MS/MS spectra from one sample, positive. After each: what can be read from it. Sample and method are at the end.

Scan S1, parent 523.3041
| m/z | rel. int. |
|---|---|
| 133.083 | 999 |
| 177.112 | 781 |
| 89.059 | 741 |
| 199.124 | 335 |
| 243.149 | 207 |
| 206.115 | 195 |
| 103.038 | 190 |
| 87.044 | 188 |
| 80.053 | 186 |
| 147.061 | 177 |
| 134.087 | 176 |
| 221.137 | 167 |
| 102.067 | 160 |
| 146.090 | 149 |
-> Fragments with one fitting formula: 103.038 C4H7O3+, 87.044 C4H7O2+. No formula scored well. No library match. tR 221 s.

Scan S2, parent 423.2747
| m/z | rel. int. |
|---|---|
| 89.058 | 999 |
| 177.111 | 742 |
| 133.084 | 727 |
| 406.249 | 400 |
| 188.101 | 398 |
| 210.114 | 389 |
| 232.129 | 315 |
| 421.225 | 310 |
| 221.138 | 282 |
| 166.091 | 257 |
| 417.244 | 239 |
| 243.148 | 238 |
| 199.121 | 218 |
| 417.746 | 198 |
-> Tentative composition C24H39O6+. This scan alone may not settle the call. Much of the strong signal is not assigned to this ion. tR 207 s.

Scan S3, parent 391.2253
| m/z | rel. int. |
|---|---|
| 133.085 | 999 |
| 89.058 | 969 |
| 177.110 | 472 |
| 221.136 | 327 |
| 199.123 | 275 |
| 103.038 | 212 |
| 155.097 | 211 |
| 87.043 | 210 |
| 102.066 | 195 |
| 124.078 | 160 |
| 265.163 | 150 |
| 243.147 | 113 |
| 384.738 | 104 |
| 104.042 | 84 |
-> Likely magnesium adduct ion: MgC14H36N2O7Na+. (p = 0.58). tR 206 s.

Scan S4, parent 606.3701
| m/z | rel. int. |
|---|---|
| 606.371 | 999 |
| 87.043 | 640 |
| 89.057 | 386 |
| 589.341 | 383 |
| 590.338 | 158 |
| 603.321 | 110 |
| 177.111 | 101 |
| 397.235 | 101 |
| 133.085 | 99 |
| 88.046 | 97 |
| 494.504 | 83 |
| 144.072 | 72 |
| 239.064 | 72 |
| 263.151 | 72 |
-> Tentative composition C26H56NO14+. This scan alone may not settle the call. tR 207 s.

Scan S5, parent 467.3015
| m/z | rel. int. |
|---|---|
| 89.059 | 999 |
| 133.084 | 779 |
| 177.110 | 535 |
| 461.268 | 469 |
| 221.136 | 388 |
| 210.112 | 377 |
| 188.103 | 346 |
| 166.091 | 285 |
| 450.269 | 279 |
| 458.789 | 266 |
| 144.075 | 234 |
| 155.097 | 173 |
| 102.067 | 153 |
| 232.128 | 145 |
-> Tentative composition C26H43O7+. This scan alone may not settle the call. Much of the strong signal is not assigned to this ion. tR 213 s.

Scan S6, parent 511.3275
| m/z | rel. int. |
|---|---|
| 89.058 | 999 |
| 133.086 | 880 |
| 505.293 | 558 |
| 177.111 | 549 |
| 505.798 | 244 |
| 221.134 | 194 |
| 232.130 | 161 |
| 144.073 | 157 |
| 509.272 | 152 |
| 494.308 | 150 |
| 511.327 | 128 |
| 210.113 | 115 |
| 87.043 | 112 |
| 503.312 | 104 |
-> Tentative composition C28H47O8+. This scan alone may not settle the call. tR 217 s.

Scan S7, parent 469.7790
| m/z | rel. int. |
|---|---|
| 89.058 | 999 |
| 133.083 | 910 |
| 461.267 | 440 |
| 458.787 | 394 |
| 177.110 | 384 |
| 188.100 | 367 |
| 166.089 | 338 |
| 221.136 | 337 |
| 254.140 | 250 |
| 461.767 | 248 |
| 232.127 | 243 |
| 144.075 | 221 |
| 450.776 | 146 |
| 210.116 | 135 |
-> No formula scored well. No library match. tR 213 s.

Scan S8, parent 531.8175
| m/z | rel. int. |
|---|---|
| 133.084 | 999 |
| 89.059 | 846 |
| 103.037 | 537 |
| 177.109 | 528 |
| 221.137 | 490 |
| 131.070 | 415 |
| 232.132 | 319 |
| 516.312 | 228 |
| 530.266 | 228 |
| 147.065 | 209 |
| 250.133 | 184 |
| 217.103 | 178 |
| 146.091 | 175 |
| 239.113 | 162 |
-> Fragments with one fitting formula: 146.091 C5H12N3O2+, 89.059 C4H9O2+. Commonly read as 89.059 (polyethylene glycol unit), though other structures fit. No formula scored well. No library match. tR 221 s.

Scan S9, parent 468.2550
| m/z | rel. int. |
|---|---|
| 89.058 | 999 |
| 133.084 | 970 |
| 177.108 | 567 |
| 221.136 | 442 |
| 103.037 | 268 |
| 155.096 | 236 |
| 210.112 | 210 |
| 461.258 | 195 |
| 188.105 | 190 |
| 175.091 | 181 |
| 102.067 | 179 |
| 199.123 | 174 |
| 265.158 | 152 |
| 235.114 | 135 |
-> No formula scored well. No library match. tR 215 s.

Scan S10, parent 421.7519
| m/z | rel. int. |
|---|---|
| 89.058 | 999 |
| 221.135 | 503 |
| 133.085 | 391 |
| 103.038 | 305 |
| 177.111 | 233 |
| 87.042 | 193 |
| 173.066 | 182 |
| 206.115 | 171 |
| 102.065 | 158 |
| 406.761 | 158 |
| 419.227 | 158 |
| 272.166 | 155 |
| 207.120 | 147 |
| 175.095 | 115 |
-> Fragments with one fitting formula: 102.065 C3H8N3O+. No formula scored well. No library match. tR 209 s.

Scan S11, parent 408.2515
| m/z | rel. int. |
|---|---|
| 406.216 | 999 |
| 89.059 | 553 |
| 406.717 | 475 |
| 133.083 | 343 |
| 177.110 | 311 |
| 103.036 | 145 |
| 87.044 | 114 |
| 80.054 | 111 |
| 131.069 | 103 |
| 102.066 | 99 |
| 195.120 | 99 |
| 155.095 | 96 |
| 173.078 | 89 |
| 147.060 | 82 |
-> Fragments with one fitting formula: 89.059 C4H9O2+, 87.044 C4H7O2+. Commonly read as 89.059 (polyethylene glycol unit), though other structures fit. No formula scored well. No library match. tR 206 s.

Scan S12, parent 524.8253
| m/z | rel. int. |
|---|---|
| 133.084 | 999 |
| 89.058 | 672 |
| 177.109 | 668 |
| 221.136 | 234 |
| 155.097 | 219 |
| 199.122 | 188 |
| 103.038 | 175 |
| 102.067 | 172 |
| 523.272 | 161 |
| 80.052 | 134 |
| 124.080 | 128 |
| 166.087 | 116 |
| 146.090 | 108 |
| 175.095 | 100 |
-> Fragments with one fitting formula: 166.087 C9H12NO2+, 103.038 C4H7O3+. No formula scored well. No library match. tR 221 s.

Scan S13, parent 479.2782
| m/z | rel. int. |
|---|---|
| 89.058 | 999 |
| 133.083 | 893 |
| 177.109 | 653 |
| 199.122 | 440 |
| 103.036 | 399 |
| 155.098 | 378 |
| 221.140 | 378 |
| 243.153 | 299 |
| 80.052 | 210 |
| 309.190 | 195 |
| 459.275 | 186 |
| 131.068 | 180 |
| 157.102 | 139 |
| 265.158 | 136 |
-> Fragments with one fitting formula: 157.102 C12H13+. No formula scored well. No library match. tR 218 s.

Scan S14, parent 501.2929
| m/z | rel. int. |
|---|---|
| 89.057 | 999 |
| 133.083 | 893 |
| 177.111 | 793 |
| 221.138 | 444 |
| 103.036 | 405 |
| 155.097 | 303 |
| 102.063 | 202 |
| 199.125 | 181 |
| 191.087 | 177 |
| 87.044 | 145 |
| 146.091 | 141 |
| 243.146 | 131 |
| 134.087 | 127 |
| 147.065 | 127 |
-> Tentative composition C22H45O12+. This scan alone may not settle the call. Much of the strong signal is not assigned to this ion. tR 219 s.

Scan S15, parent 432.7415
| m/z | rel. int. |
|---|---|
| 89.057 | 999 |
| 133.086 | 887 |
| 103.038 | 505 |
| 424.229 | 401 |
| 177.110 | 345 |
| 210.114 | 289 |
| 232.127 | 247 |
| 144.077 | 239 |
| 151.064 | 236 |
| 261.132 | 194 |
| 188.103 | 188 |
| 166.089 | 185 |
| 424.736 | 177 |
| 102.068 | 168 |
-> Fragments with one fitting formula: 103.038 C4H7O3+. No formula scored well. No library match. tR 210 s.

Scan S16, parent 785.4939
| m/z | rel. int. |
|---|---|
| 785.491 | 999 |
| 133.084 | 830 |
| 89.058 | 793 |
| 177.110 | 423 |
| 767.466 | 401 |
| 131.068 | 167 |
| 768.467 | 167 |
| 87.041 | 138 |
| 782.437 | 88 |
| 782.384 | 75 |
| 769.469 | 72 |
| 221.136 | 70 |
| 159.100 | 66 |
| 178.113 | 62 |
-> Tentative composition C34H74NO18+. What was isolated is the M+1 isotope of that ion. tR 205 s.

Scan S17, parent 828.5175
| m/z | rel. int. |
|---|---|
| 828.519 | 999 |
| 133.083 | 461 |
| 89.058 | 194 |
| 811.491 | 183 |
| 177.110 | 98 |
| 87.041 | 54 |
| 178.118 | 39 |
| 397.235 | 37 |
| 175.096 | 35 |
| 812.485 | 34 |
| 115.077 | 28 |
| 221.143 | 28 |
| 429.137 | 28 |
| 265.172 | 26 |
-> Tentative composition C36H78NO19+. This scan alone may not settle the call. tR 207 s.

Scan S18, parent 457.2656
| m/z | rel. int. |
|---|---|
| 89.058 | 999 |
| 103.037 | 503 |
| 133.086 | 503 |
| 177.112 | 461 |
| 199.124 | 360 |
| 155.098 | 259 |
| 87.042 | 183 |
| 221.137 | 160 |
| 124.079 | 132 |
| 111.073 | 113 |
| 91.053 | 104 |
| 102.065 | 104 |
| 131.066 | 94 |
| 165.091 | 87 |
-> Tentative composition C20H41O11+. This scan alone may not settle the call. Much of the strong signal is not assigned to this ion. tR 215 s.

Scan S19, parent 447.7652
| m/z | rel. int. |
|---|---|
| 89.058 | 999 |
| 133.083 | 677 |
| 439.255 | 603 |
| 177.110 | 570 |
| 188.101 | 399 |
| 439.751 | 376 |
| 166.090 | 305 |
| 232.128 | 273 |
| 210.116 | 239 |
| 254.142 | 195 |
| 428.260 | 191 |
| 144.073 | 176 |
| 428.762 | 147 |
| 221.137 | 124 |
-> No formula scored well. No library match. tR 210 s.

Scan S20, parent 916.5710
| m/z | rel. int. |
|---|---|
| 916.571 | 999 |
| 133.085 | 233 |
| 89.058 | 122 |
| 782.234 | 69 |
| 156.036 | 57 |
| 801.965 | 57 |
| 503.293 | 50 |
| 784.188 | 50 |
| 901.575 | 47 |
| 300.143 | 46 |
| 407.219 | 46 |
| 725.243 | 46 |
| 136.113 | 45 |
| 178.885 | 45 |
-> Likely OCCOCCOCCOCCOCCOCCOCCOCCOCCOCCOCCOCCOCCOCCOCCOCCOCCOCCOCCOCCO (C40H82O21, [M+NH4]+). tR 213 s.

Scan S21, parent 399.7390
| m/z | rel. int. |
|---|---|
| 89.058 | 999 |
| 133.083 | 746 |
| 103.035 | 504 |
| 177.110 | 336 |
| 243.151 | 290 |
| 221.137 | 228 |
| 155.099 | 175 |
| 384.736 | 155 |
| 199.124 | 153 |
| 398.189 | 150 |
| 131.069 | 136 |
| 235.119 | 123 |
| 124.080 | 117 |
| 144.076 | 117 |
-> Fragments with one fitting formula: 144.076 C5H10N3O2+. No formula scored well. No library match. tR 206 s.

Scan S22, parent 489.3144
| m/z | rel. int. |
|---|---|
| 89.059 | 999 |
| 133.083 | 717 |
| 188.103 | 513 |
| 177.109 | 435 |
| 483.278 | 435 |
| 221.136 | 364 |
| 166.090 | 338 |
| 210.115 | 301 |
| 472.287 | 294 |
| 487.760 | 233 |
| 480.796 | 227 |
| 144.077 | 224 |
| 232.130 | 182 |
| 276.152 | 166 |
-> Losses from the precursor: NH3 to 472.287. Fragments with one fitting formula: 89.059 C4H9O2+. Commonly read as 89.059 (polyethylene glycol unit), though other structures fit. No formula scored well. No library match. tR 216 s.

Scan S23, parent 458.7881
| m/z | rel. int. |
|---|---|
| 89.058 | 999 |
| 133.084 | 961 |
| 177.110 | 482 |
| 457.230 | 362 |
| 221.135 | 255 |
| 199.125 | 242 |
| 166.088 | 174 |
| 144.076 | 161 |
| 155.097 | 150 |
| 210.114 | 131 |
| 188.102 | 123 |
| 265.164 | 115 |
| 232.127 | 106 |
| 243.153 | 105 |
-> Fragments with one fitting formula: 144.076 C5H10N3O2+. No formula scored well. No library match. tR 213 s.

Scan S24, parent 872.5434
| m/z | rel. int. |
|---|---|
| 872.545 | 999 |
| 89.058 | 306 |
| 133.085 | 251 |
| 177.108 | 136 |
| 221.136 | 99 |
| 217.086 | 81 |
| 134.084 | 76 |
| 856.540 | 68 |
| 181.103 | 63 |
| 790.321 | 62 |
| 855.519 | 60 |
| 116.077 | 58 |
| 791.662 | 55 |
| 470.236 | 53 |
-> Ion formula C38H82NO20+; adduct and structure open. This scan alone may not settle the call. tR 210 s.

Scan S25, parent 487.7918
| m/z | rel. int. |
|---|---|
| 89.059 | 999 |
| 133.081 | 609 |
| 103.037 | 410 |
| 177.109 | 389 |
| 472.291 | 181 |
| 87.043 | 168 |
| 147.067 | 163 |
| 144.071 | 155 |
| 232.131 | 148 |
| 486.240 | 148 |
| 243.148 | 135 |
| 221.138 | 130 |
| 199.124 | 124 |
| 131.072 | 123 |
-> Fragments with one fitting formula: 89.059 C4H9O2+. Commonly read as 89.059 (polyethylene glycol unit), though other structures fit. No formula scored well. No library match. tR 216 s.

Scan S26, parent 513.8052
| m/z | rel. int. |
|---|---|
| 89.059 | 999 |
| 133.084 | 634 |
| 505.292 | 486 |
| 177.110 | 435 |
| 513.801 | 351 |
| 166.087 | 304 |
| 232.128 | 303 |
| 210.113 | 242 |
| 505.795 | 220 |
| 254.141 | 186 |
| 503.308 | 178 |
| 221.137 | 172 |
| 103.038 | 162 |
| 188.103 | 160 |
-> Fragments with one fitting formula: 103.038 C4H7O3+, 89.059 C4H9O2+. Commonly read as 89.059 (polyethylene glycol unit), though other structures fit. No formula scored well. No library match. tR 218 s.

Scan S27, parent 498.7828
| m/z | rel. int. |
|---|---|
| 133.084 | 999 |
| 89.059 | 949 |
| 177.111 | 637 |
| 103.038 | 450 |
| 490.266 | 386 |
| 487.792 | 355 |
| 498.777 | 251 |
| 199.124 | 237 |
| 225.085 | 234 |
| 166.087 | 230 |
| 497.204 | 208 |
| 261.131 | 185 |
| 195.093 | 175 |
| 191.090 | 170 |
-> Fragments with one fitting formula: 166.087 C9H12NO2+, 89.059 C4H9O2+. Commonly read as 89.059 (polyethylene glycol unit), though other structures fit. No formula scored well. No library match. tR 217 s.

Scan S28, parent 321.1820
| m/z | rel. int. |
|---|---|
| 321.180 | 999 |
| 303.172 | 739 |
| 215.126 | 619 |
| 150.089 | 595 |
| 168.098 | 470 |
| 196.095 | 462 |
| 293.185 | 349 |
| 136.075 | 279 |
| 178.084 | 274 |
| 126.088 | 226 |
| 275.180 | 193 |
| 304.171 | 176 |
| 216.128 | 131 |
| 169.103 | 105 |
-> Ion formula C17H25N2O4+; adduct and structure open. This scan alone may not settle the call. tR 221 s.

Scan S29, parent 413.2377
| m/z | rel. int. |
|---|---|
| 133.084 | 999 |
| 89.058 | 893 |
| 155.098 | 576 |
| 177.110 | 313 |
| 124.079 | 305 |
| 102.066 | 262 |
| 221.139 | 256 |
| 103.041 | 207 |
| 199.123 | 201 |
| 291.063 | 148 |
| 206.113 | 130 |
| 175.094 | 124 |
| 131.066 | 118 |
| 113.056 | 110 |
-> Likely magnesium adduct ion: MgC15H39N3O6S+. (p = 0.61). tR 209 s.

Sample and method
Sample origin: Homo sapiens
Instrument: maXis impact HD
This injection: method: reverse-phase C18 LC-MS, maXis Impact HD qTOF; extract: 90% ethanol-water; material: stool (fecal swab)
Data set: American Gut Phase 1 - Metabolomics
Keywords: human, stool, fecal, metabolome
